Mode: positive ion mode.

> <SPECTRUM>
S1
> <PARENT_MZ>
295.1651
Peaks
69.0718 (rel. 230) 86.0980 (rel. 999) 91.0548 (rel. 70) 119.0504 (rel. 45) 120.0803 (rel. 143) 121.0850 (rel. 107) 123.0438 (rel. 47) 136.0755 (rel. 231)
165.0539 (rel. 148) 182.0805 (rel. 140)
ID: Assigned ions: 165.0539 C9H9O3+, 136.0755 C8H10NO+. Ion formula C15H23N2O4+; adduct and structure open. Some main peaks are unassigned, so the spectrum may be mixed. Observed at 2.7 min.

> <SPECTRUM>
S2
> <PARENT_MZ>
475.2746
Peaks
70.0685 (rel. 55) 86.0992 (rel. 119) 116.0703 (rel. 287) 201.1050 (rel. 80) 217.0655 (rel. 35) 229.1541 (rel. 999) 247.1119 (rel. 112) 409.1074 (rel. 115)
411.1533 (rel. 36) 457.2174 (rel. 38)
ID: Ion formula probably C21H39N4O8+. Another ion of the same compound would help confirm this. Observed at 2.8 min.

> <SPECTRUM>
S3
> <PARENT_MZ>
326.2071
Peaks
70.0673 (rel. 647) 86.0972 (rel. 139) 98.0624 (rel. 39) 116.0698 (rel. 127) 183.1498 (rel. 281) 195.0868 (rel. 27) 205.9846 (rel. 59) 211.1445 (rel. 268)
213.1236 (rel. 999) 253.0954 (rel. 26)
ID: Tentatively Ile-Pro-Pro, CCC(C)C(N)C(=O)N1CCCC1C(=O)N1CCCC1C(=O)O or a related isomer (C16H27N3O4, [M+H]+). Likely class: Polypeptides. Observed at 2.6 min.
Structure candidates for C16H27N3O4 [M+H]+, most likely first: Ile-Pro-Pro, CCC(C)C(N)C(=O)N1CCCC1C(=O)N1CCCC1C(=O)O, p=0.56 | Leu-Pro-Pro, CC(C)CC(N)C(=O)N1CCCC1C(=O)N1CCCC1C(=O)O, p=0.13 | none of these, p=0.31

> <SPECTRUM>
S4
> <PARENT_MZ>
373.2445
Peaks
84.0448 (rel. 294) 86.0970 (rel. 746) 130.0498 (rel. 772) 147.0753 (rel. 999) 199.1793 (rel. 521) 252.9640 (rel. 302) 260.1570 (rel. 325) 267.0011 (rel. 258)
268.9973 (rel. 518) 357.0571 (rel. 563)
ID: Likely formula C17H32N4O5 ([M+H]+, ion C17H33N4O5+). Observed at 2.6 min.

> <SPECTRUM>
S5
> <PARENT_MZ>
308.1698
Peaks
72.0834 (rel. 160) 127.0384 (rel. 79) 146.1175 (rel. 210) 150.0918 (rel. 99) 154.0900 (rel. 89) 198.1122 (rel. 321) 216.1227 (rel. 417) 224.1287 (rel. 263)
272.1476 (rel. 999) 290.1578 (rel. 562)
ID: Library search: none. No confident formula. Mass differences fit C6H10O5 to 146.1175. Observed at 2.7 min.

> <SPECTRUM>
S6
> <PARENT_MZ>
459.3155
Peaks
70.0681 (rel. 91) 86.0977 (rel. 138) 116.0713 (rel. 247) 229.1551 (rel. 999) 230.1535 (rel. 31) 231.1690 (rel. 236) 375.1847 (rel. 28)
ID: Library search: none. No confident formula. By mass alone: 116.0713 C5H10NO2+, 86.0977 C5H12N+. Observed at 2.8 min.

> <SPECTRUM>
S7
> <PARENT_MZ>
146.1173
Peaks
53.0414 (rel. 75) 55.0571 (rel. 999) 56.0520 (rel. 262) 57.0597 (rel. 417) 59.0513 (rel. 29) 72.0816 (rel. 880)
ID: Ion formula C7H16NO2+; adduct and structure open. Some main peaks are unassigned, so the spectrum may be mixed. Observed at 2.7 min.

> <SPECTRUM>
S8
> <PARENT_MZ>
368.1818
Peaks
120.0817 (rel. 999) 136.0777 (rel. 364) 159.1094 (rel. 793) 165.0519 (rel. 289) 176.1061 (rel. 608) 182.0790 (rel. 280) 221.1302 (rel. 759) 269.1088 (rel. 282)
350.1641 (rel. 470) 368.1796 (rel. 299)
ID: Likely formula C17H25N3O6 ([M+H]+, ion C17H26N3O6+). This scan alone may not settle the call. Observed at 2.6 min.
Structure candidates for C17H25N3O6 [M+H]+, most likely first: Val-Ser-Tyr, CC(C)C(N)C(=O)NC(CO)C(=O)NC(Cc1ccc(O)cc1)C(=O)O, p=0.16 | Ser-Val-Tyr, CC(C)C(NC(=O)C(N)CO)C(=O)NC(Cc1ccc(O)cc1)C(=O)O, p=0.15 | none of these, p=0.69

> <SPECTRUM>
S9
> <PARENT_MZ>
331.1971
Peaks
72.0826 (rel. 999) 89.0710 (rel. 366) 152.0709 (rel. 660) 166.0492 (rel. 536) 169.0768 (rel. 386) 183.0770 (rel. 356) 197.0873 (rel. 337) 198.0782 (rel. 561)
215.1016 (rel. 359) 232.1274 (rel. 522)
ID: Likely formula C14H26N4O5 ([M+H]+, ion C14H27N4O5+). Observed at 2.8 min.
Structure candidates for C14H26N4O5 [M+H]+, most likely first: Val-Asn-Val, CC(C)C(N)C(=O)NC(CC(N)=O)C(=O)NC(C(=O)O)C(C)C, p=0.34 | none of these, p=0.66

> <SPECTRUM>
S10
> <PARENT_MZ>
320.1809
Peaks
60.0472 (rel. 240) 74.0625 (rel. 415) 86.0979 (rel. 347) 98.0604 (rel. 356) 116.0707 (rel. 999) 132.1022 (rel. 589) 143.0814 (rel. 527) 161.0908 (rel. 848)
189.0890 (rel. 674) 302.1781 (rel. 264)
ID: Likely formula C13H25N3O6 ([M+H]+, ion C13H26N3O6+). This scan alone may not settle the call. Observed at 2.6 min.

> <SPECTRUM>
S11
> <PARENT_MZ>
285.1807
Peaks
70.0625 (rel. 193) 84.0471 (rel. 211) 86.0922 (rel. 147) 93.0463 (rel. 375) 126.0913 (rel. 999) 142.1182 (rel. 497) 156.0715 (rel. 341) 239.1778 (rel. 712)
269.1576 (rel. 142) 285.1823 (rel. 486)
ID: Likely formula C14H24N2O4 ([M+H]+, ion C14H25N2O4+). Observed at 2.7 min.

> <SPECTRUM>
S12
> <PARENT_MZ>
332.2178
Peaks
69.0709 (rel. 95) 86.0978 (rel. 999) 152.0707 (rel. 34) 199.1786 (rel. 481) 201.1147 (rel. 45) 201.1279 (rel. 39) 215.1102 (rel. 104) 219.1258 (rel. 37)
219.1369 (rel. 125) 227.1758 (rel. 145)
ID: Ion formula C15H30N3O5+; adduct and structure open. This scan alone may not settle the call. Observed at 2.8 min.

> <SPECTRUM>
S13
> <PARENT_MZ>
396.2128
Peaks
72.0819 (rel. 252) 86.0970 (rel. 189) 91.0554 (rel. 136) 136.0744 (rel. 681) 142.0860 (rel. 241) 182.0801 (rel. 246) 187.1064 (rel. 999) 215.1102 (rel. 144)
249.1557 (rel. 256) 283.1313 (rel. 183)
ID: Fragments: 142.0860 C7H12NO2+, 86.0970 C5H12N+, 72.0819 C4H10N+. Ion formula probably C19H30N3O6+. Observed at 2.7 min.

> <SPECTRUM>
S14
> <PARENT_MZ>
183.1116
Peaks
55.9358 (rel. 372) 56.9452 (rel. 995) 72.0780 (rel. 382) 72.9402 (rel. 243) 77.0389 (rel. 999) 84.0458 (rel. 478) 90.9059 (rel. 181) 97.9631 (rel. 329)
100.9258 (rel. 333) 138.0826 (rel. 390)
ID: Ion formula probably C9H15N2O2+. This scan alone may not settle the call. Some main peaks are unassigned, so the spectrum may be mixed. Observed at 2.8 min.

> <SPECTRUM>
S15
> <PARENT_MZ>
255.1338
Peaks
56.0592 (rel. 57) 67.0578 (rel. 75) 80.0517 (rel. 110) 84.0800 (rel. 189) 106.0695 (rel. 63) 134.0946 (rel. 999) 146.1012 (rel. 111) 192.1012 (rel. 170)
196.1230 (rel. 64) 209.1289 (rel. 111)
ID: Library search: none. Formula candidates: C12H19N2O4+ (49% of fragment height). The first would be C12H18N2O4 as [M+H]+. Under C12H19N2O4+: fragments: 209.1289 C11H17N2O2+, 192.1012 C11H14NO2+, 84.0800 C5H10N+. Mass differences fit CH2O2 to 209.1289. Observed at 2.6 min.

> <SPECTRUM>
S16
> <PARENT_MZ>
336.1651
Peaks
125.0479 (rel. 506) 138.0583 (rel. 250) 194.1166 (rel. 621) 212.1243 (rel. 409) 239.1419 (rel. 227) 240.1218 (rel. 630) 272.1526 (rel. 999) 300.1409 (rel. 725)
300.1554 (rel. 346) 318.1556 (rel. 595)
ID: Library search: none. No confident formula. Mass differences fit H2O to 318.1556. Observed at 2.6 min.

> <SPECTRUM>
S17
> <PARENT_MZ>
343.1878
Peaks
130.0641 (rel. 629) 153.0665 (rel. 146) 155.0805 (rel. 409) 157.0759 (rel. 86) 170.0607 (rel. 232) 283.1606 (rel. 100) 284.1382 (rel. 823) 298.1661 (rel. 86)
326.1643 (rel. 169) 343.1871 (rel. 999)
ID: Tentatively NC(N)=NCCCC1NC(=O)C(Cc2c[nH]c3ccccc23)NC1=O or a related isomer (C17H22N6O2, [M+H]+). Likely class: Indoles and derivatives. Observed at 2.7 min.
Structure candidates for C17H22N6O2 [M+H]+, most likely first: NC(N)=NCCCC1NC(=O)C(Cc2c[nH]c3ccccc23)NC1=O, p=0.55 | none of these, p=0.45

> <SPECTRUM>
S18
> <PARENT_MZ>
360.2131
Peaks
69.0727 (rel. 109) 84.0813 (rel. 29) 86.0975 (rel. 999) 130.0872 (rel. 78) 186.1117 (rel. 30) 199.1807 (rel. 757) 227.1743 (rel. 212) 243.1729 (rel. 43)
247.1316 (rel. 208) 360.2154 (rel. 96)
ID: Main product ions: 227.1743 C12H23N2O2+, 199.1807 C11H23N2O+, 130.0872 C6H12NO2+, 86.0975 C5H12N+. Likely formula C16H29N3O6 ([M+H]+, ion C16H30N3O6+). Observed at 2.7 min.
Structure candidates for C16H29N3O6 [M+H]+, most likely first: Ile-Ile-Asp, CCC(C)C(N)C(=O)NC(C(=O)NC(CC(=O)O)C(=O)O)C(C)CC, p=0.11 | Ile-Leu-Asp, CCC(C)C(N)C(=O)NC(CC(C)C)C(=O)NC(CC(=O)O)C(=O)O, p=0.09 | Leu-Ile-Asp, CCC(C)C(NC(=O)C(N)CC(C)C)C(=O)NC(CC(=O)O)C(=O)O, p=0.08 | Leu-Leu-Asp, CC(C)CC(N)C(=O)NC(CC(C)C)C(=O)NC(CC(=O)O)C(=O)O, p=0.06 | none of these, p=0.66

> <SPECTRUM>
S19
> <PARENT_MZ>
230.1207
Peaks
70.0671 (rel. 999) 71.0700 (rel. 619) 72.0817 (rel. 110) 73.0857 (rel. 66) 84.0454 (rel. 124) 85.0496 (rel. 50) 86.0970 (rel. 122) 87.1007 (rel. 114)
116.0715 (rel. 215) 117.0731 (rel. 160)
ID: Ion formula probably C10H17N2O4+. What was isolated is the M+1 isotope of that ion. Observed at 2.8 min.

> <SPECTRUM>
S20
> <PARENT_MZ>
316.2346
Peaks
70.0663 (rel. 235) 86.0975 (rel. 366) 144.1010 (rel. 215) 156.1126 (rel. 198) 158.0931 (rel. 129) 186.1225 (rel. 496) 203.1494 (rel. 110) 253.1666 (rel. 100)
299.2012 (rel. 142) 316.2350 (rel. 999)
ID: Likely formula C14H29N5O3 ([M+H]+, ion C14H30N5O3+). Likely class: Carboxylic acids and derivatives. Observed at 2.6 min.

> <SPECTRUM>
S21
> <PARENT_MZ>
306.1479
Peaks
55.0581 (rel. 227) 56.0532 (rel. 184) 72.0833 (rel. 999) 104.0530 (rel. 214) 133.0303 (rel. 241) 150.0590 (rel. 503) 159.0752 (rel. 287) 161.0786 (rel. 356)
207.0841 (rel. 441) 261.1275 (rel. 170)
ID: Likely formula C12H23N3O4S ([M+H]+, ion C12H24N3O4S+). Likely class: Carboxylic acids and derivatives. Observed at 2.8 min.
Structure candidates for C12H23N3O4S [M+H]+, most likely first: Val-Gly-Met, CSCCC(NC(=O)CNC(=O)C(N)C(C)C)C(=O)O, p=0.36 | none of these, p=0.64

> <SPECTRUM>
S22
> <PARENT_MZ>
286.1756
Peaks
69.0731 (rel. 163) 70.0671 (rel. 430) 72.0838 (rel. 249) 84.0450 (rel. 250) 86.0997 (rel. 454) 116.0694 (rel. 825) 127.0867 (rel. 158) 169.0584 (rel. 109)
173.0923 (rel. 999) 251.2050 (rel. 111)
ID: Ion formula C13H24N3O4+; adduct and structure open. Another ion of the same compound would help confirm this. Observed at 2.6 min.

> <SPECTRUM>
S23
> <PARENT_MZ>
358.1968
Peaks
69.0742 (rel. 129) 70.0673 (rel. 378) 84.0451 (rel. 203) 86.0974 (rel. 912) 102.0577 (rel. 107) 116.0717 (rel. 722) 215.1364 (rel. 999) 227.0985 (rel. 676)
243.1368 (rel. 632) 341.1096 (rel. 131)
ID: Peaks explained: 116.0717 C5H10NO2+, 86.0974 C5H12N+. Ion formula C16H28N3O6+; adduct and structure open. Likely class: Carboxylic acids and derivatives. Observed at 2.6 min.

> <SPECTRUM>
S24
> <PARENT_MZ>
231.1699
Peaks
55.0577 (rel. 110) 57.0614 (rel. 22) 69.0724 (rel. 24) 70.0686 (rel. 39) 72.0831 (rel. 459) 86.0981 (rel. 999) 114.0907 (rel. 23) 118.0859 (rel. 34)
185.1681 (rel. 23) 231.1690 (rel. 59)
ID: Ion formula C11H23N2O3+; adduct and structure open. This scan alone may not settle the call. Some main peaks are unassigned, so the spectrum may be mixed. Observed at 2.8 min.

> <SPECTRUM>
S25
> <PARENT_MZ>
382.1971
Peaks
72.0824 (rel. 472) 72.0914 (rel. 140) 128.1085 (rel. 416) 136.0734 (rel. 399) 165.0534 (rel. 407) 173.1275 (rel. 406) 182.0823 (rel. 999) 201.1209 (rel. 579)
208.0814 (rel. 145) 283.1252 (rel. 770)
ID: Peaks explained: 182.0823 C9H12NO3+, 173.1275 C8H17N2O2+. Likely formula C18H27N3O6 ([M+H]+, ion C18H28N3O6+). Observed at 2.7 min.

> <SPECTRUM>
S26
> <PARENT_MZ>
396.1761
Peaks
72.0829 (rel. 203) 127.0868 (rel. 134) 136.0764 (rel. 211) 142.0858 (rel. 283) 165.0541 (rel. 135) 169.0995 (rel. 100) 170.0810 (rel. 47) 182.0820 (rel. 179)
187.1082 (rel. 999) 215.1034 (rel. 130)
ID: Tentatively Asp-Val-Tyr, CC(C)C(NC(=O)C(N)CC(=O)O)C(=O)NC(Cc1ccc(O)cc1)C(=O)O or a related isomer (C18H25N3O7, [M+H]+). Likely class: Polypeptides. Observed at 2.7 min.
Structure candidates for C18H25N3O7 [M+H]+, most likely first: Asp-Val-Tyr, CC(C)C(NC(=O)C(N)CC(=O)O)C(=O)NC(Cc1ccc(O)cc1)C(=O)O, p=0.57 | Val-Asp-Tyr, CC(C)C(N)C(=O)NC(CC(=O)O)C(=O)NC(Cc1ccc(O)cc1)C(=O)O, p=0.06 | none of these, p=0.37

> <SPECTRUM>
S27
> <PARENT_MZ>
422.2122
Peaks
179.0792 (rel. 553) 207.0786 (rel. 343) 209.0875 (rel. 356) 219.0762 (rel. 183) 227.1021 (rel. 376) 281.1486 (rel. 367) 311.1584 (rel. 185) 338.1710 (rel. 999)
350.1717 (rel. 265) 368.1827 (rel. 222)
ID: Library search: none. No confident formula. Mass differences fit 3 H2O to 368.1827. Observed at 2.6 min.

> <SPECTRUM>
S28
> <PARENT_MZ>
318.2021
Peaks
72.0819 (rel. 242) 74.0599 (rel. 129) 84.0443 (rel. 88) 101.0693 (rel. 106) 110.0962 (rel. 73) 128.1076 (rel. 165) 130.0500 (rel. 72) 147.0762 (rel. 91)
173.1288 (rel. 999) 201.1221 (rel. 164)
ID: Tentatively Thr-Val-Val, CC(C)C(NC(=O)C(NC(=O)C(N)C(C)O)C(C)C)C(=O)O or a related isomer (C14H27N3O5, [M+H]+). Likely class: Polypeptides. Observed at 2.6 min.
Structure candidates for C14H27N3O5 [M+H]+, most likely first: Thr-Val-Val, CC(C)C(NC(=O)C(NC(=O)C(N)C(C)O)C(C)C)C(=O)O, p=0.57 | none of these, p=0.43

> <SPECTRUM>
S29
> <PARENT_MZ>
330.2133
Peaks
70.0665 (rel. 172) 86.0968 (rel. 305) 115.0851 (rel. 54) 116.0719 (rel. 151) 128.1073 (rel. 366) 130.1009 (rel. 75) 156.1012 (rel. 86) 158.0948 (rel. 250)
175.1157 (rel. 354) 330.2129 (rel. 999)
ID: Ion formula probably C14H28N5O4+. This spectrum alone may not be enough to confirm it. Observed at 2.8 min.

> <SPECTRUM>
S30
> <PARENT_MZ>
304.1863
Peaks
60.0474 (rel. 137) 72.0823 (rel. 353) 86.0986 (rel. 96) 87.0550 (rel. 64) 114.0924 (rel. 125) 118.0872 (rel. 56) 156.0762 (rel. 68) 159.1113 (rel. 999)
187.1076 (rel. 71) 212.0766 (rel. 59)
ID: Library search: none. No confident formula. By mass alone: 118.0872 C5H12NO2+, 114.0924 C6H12NO+, 87.0550 C3H7N2O+. Observed at 2.6 min.

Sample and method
Source given for the study: vinegar
Mass spectrometer: Agilent 5977B,  TripleTOF5600
Sample metadata: material: commercial vinegar
Dataset: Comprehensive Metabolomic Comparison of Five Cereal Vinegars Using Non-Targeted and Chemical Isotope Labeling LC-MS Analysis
Tags: GC-MS, LC-MS
